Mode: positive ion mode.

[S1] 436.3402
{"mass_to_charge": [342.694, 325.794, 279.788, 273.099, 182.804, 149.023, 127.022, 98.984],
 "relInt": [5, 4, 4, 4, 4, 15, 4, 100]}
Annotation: Tentative composition C26H46NO4+. This scan alone may not settle the call. Much of the strong signal is not assigned to this ion. It comes off at 3856 s.

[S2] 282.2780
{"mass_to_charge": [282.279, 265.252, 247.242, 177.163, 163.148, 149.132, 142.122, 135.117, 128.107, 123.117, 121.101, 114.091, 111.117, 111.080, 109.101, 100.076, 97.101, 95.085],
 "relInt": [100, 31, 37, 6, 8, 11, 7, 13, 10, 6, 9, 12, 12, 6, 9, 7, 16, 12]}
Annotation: A weak lead: FA 18:1 amide, C18H35NO, [M+H]+. Confidence 0.51. It comes off at 3691 s.
Assigned peaks: 95.085 = C7H11+; 97.101 = C7H13+; 100.076 = C5H10NO+; 109.101 = C8H13+; 111.080 = C7H11O+; 111.117 = C8H15+; 114.091 = C6H12NO+; 121.101 = C9H13+; 123.117 = C9H15+; 128.107 = C7H14NO+; 135.117 = C10H15+; 142.122 = C8H16NO+; 149.132 = C11H17+; 247.242 = C18H31+; 265.252 = C18H33O+; 282.279 = C18H36NO+ (precursor)

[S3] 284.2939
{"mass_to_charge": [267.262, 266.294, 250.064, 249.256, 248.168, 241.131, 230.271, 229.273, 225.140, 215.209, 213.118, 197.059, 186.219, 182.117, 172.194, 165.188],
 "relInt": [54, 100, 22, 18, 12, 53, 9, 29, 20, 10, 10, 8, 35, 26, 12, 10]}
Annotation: Tentative composition C18H38NO+. Much of the strong signal is not assigned to this ion. It comes off at 3787 s.

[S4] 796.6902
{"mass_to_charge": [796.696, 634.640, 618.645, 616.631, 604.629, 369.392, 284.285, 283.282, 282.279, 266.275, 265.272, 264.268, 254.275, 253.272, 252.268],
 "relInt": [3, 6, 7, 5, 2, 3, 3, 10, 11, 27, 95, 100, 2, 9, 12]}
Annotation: Tentative composition C48H92NO7+. What was isolated is the M+2 isotope of that ion. It comes off at 3809 s.

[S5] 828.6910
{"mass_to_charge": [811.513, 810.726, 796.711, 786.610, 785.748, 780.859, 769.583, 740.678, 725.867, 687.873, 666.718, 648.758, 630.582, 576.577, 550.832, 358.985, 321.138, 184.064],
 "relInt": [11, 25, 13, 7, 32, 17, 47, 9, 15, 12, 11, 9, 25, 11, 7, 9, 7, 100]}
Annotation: Tentative composition C47H95N3O6P+. This scan alone may not settle the call. It comes off at 3767 s.

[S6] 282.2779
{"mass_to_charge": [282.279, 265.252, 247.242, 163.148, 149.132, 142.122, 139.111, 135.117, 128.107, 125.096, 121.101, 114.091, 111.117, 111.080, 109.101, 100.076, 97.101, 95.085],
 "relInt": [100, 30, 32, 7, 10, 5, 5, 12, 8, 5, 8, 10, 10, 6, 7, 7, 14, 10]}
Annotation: A weak lead: FA 18:1 amide, C18H35NO, [M+H]+. Confidence 0.53. It comes off at 3818 s.
Assigned peaks: 95.085 = C7H11+; 97.101 = C7H13+; 100.076 = C5H10NO+; 109.101 = C8H13+; 111.080 = C7H11O+; 111.117 = C8H15+; 114.091 = C6H12NO+; 121.101 = C9H13+; 125.096 = C8H13O+; 128.107 = C7H14NO+; 135.117 = C10H15+; 139.111 = C9H15O+; 142.122 = C8H16NO+; 149.132 = C11H17+; 247.242 = C18H31+; 265.252 = C18H33O+; 282.279 = C18H36NO+ (precursor)

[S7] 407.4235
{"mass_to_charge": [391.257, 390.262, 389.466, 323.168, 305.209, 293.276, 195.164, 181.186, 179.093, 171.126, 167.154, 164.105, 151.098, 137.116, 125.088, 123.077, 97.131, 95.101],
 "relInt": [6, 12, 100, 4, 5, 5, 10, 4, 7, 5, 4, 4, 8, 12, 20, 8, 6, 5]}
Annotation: The ion is C28H55O+. This scan alone may not settle the call. Much of the strong signal is not assigned to this ion. It comes off at 3844 s.

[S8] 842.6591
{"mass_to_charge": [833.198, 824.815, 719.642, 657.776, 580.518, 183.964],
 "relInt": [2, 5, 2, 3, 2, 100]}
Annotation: Tentative composition C48H93NO8P+. Confidence 0.59. It comes off at 3692 s.
Assigned peaks: 183.964 = C2H3NO7P+

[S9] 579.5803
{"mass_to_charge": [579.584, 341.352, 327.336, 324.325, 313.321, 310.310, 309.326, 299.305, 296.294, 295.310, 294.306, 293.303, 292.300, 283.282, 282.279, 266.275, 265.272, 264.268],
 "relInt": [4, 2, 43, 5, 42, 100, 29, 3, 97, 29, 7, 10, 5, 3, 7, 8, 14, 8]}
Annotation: Likely N-[2-(heptadecanoylamino)ethyl]octadecanamide, CCCCCCCCCCCCCCCCCC(=O)NCCNC(=O)CCCCCCCCCCCCCCCC or a close isomer (C37H74N2O2, [M+H]+). Likely class: Fatty Acyls. Confidence 0.74. It comes off at 3704 s.
Assigned peaks: 264.268 = C18H34N+; 282.279 = C18H36NO+; 292.300 = C20H38N+; 295.310 = C19H39N2+; 296.294 = C19H38NO+; 309.326 = C20H41N2+; 310.310 = C20H40NO+; 313.321 = C19H41N2O+; 324.325 = C21H42NO+; 327.336 = C20H43N2O+; 579.584 = C37H75N2O2+ (precursor)
Possible structures for C37H74N2O2 [M+H]+ (probability): N-[2-(heptadecanoylamino)ethyl]octadecanamide, CCCCCCCCCCCCCCCCCC(=O)NCCNC(=O)CCCCCCCCCCCCCCCC, p=0.74; not listed, p=0.26

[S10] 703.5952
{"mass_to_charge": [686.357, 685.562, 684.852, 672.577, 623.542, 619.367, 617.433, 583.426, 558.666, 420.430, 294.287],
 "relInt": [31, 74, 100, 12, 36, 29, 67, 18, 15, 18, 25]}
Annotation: The ion is C43H79N2O5+. This ion alone may not settle the call. It comes off at 3699 s.

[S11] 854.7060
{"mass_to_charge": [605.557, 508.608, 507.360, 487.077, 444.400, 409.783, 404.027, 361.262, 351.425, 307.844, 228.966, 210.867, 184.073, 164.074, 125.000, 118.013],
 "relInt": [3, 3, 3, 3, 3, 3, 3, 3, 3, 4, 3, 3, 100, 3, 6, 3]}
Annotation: Likely formula C49H93N2O6P ([M+NH4]+, ion C49H97N3O6P+). Confidence 0.71. It comes off at 3769 s.
Assigned peaks: 125.000 = C2H6O4P+; 184.073 = C5H15NO4P+

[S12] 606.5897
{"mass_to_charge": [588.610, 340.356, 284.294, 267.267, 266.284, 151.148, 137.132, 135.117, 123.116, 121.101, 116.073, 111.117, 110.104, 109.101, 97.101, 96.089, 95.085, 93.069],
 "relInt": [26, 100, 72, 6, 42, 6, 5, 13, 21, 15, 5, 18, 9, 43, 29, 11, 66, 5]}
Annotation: By mass alone: 151.148 C11H19+, 135.117 C10H15+, 123.116 C9H15+, 121.101 C9H13+, 111.117 C8H15+, 109.101 C8H13+, 97.101 C7H13+, 95.085 C7H11+, 93.069 C7H9+. It comes off at 3886 s.

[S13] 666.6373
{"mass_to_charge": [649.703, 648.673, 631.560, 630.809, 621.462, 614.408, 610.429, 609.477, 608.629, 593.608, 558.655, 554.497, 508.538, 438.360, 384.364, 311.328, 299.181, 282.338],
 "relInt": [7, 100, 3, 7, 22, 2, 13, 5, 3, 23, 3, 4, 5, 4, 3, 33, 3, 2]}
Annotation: Tentative composition C42H84NO4+. Much of the strong signal is not assigned to this ion. It comes off at 3780 s.

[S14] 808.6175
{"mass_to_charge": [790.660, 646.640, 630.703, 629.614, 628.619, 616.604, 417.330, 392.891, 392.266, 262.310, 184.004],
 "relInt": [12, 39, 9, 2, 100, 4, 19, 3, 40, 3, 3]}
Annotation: Tentative composition C47H87NO7P+. It comes off at 3708 s.

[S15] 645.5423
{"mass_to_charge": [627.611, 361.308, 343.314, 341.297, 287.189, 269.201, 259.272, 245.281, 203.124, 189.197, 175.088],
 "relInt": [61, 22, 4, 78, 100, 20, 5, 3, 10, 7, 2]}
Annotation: The ion is C41H73O5+. This scan alone may not settle the call. Much of the strong signal is not assigned to this ion. It comes off at 3695 s.

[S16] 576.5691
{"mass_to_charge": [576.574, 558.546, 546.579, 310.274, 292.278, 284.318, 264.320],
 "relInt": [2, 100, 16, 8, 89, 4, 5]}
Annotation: Reads as inorganic or metal-containing ion. Confidence 0.80. It comes off at 3691 s.

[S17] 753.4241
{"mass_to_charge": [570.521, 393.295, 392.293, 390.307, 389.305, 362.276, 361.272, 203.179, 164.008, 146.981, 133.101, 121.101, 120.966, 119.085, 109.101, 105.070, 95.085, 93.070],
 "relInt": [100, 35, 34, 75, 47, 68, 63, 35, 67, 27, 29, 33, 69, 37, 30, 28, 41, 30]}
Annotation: By mass alone: 133.101 C10H13+, 121.101 C9H13+, 119.085 C9H11+, 109.101 C8H13+, 105.070 C8H9+, 95.085 C7H11+, 93.070 C7H9+. It comes off at 3723 s.

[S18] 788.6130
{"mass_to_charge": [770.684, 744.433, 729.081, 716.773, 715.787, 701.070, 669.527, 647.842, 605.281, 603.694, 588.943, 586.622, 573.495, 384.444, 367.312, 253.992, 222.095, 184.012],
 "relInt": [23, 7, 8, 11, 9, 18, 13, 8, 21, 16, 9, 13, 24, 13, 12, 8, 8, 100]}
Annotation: Tentative composition C44H87NO8P+. It comes off at 3830 s.

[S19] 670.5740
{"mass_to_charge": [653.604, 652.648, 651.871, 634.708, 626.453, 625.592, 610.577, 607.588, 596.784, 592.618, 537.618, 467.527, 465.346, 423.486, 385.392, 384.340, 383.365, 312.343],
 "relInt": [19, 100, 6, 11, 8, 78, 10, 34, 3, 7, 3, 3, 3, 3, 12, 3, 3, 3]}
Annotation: Reads as inorganic or metal-containing ion. Confidence 0.65. It comes off at 3792 s.

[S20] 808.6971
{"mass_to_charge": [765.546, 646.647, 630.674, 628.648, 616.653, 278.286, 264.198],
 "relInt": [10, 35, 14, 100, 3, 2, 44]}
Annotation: Likely formula C49H95NO8 ([M+H-H2O]+, ion C49H94NO7+). This scan alone may not settle the call. Confidence 0.90. It comes off at 3873 s.
Assigned peaks: 646.647 = C43H84NO2+

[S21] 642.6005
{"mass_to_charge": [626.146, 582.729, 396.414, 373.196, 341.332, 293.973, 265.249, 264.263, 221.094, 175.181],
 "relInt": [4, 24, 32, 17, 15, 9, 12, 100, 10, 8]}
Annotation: Tentative composition C39H80NO5+. It comes off at 3919 s.

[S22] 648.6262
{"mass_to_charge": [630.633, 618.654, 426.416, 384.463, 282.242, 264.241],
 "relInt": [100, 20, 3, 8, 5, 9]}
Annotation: The ion is C42H82NO3+. This scan alone may not settle the call. Much of the strong signal is not assigned to this ion. It comes off at 3771 s.

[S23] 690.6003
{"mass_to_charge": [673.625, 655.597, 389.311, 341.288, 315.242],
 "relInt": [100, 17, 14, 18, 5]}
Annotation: The ion is C43H80NO5+. This scan alone may not settle the call. Much of the strong signal is not assigned to this ion. It comes off at 3798 s.

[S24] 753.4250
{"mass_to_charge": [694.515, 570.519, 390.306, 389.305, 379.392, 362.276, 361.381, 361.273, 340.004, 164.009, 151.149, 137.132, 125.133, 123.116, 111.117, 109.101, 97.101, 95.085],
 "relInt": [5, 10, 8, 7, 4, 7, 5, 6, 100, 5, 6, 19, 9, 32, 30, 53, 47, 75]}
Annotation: By mass alone: 151.149 C11H19+, 137.132 C10H17+, 125.133 C9H17+, 123.116 C9H15+, 111.117 C8H15+, 109.101 C8H13+, 97.101 C7H13+, 95.085 C7H11+. It comes off at 3853 s.

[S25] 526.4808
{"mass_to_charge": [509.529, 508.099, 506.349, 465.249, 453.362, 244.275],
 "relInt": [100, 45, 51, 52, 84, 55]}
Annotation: Tentative composition C32H64NO4+. This ion alone may not settle the call. Much of the strong signal is not assigned to this ion. It comes off at 3736 s.

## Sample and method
Sample origin: Mus musculus
MS platform: LTQ Orbitrap Velos
Preparation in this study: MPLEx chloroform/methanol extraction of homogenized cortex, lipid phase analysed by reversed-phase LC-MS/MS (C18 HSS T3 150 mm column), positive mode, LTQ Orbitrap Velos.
Extract: MPLEx chloroform/methanol, lipid phase
Strain: C57BL/6J
Material: brain cortex
Time: 4 days
Treatment: mock (PBS)
Method: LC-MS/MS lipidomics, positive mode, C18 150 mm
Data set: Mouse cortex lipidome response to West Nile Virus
